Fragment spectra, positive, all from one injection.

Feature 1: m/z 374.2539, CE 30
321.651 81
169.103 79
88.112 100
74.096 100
Ion formula probably C19H36NO6+. This scan alone may not settle the call. Confidence 0.83. The spectrum may be mixed. Observed at 12.9 min.

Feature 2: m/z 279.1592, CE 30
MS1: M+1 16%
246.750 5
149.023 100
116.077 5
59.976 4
Ion formula probably C16H23O4+. Likely class: Benzene and substituted derivatives. Confidence 0.89. Observed at 12.9 min.
Structure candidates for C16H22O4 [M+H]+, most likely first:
  Diisobutyl phthalate, CC(C)COC(=O)c1ccccc1C(=O)OCC(C)C (26%)
  Dibutyl phthalate, CCCCOC(=O)c1ccccc1C(=O)OCCCC (5%)
  Octyl hydrogen phthalate, CCCCCCCCOC(=O)c1ccccc1C(=O)O (4%)
  not listed (65%)

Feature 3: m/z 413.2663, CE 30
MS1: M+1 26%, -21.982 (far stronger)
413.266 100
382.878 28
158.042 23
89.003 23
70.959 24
Ion formula probably C24H38NaO4+. This scan alone may not settle the call. Observed at 12.9 min.

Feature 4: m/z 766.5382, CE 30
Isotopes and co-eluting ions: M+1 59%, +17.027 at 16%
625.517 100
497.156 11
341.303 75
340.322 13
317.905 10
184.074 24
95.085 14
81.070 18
Mass differences fit C2H8NO4P to 625.517. Composition C43H77NO8P+; not identified further. Observed at 12.9 min.

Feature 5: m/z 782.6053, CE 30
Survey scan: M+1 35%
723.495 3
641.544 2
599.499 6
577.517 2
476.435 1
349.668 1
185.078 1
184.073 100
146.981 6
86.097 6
Assigned ions: 184.073 C5H15NO4P+, 86.097 C5H12N+. Ion formula probably C45H85NO7P+. Observed at 12.9 min.

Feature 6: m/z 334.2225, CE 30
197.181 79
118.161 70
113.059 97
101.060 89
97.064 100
Ion formula probably C16H32NO6+. Confidence 0.74. The spectrum may be mixed. Observed at 12.9 min.

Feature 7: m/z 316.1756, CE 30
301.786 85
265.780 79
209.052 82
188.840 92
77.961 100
Ion formula probably C15H26NO6+. This scan alone may not settle the call. Some main peaks are unassigned, so the spectrum may be mixed. The spectrum may be mixed. Observed at 12.9 min.

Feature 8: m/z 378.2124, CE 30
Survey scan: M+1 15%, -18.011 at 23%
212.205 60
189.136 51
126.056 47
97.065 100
Composition C17H32NO8+; not identified further. This scan alone may not settle the call. Confidence 0.96. Observed at 12.9 min.

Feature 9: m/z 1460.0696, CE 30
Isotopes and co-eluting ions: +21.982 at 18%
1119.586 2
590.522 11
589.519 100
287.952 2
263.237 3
Ion formula probably C80H153N2O16P2+. This ion alone may not settle the call. Some main peaks are unassigned, so the spectrum may be mixed. Observed at 12.9 min.

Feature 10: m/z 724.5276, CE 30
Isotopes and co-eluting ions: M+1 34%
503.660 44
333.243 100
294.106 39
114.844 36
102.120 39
Ion formula probably C41H75NO7P+. Observed at 12.9 min.

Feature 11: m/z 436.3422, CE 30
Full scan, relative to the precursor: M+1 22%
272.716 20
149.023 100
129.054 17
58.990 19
Ion formula probably C26H46NO4+. Likely class: Benzene and substituted derivatives. Confidence 0.69. Observed at 13.0 min.

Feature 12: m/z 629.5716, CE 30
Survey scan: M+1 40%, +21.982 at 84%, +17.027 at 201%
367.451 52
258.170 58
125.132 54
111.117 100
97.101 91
Assigned ions: 111.117 C8H15+, 97.101 C7H13+. Ion formula probably C38H77O6+. Confidence 0.81. Observed at 13.0 min.

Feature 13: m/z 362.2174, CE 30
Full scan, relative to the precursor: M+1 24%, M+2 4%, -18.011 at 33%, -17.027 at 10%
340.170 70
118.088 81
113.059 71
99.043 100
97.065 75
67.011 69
Ion formula probably C17H32NO7+. This scan alone may not settle the call. Confidence 0.83. Observed at 13.0 min.

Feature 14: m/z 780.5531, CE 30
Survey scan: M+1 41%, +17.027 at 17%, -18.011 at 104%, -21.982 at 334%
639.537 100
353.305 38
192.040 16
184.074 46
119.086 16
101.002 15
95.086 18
Composition C44H79NO8P+; not identified further. Likely class: Glycerophospholipids. Confidence 1.00. Observed at 13.0 min.

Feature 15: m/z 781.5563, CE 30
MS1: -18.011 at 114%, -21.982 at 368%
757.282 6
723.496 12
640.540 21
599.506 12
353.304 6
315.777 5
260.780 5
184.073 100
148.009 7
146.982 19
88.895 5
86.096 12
Composition C44H79NO8P+; not identified further. Likely class: Glycerophospholipids. The selected precursor is its M+1 isotope peak. Confidence 0.94. Observed at 13.0 min.

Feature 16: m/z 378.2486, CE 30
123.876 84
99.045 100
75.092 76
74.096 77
Ion formula probably C18H36NO7+. This scan alone may not settle the call. Confidence 0.84. The spectrum may be mixed. Observed at 13.0 min.

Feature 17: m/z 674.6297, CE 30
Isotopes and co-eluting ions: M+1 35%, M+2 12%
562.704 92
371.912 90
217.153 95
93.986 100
Reads as inorganic or metal-containing ion. Confidence 0.65. Observed at 13.0 min.

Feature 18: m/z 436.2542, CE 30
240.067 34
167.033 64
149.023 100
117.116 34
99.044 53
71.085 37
Ion formula probably C20H38NO9+. This ion alone may not settle the call. Confidence 0.72. The spectrum may be mixed. Observed at 13.0 min.

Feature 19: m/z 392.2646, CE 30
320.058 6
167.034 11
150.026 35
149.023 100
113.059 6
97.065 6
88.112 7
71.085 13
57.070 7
Ion formula probably C19H38NO7+. This ion alone may not settle the call. Confidence 0.64. The spectrum may be mixed. Observed at 13.0 min.

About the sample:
Source: Caenorhabditis elegans
Acquired on: Thermo Orbitrap ID-X Tribrid
Study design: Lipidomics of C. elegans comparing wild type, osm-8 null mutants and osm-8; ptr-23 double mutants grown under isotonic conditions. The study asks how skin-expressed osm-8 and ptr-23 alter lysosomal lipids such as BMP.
Sample metadata: material: whole worms (day 1 adults); time: day 1 adult; medium: NGM plates with OP50, 51 mM NaCl; method: positive mode lipidomics, C18; genotype: wild type
Data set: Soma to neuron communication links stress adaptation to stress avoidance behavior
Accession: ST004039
